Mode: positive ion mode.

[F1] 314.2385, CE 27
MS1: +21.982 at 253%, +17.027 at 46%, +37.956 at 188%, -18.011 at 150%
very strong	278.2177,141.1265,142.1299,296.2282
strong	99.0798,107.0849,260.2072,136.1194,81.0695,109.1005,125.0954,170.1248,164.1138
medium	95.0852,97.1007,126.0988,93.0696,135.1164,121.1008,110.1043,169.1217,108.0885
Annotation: Ion formula probably C18H33O4+. What was isolated is the M+1 isotope of that ion. tR 1.4 min.

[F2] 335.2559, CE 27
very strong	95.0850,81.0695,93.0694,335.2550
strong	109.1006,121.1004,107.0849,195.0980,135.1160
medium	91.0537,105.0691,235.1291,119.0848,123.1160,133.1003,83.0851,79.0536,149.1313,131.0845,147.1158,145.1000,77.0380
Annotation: A weak lead: MG 18:3, C21H36O4, [M+H-H2O]+. (p = 0.67) The spectrum may be mixed. tR 1.4 min.
Peak formulas, by exact mass: 335.2550 C21H35O3+ (precursor); 235.1291 C14H19O3+; 149.1313 C11H17+; 147.1158 C11H15+; 145.1000 C11H13+; 135.1160 C10H15+; 133.1003 C10H13+; 131.0845 C10H11+; 123.1160 C9H15+; 121.1004 C9H13+; 119.0848 C9H11+; 109.1006 C8H13+; 107.0849 C8H11+; 105.0691 C8H9+; 95.0850 C7H11+; 93.0694 C7H9+; 91.0537 C7H7+; 83.0851 C6H11+; 81.0695 C6H9+; 79.0536 C6H7+; 77.0380 C6H5+

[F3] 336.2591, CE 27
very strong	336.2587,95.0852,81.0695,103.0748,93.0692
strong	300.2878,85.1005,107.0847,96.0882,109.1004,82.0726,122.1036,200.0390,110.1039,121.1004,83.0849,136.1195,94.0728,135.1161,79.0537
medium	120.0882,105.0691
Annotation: A weak lead: MG 18:3, C21H36O4, [M+H-H2O]+. What was isolated is the M+1 isotope of that ion. (p = 0.58) The spectrum may be mixed. tR 1.3 min.

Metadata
Organism: Helicoverpa armigera
MS platform: Thermo Fusion Tribrid Orbitrap
This injection: medium: artificial diet; treatment: artificial diet with rCanPI-7 protease inhibitor; time: mid response (12-24 h); material: whole larvae; method: positive mode; sample source: Mid
Study: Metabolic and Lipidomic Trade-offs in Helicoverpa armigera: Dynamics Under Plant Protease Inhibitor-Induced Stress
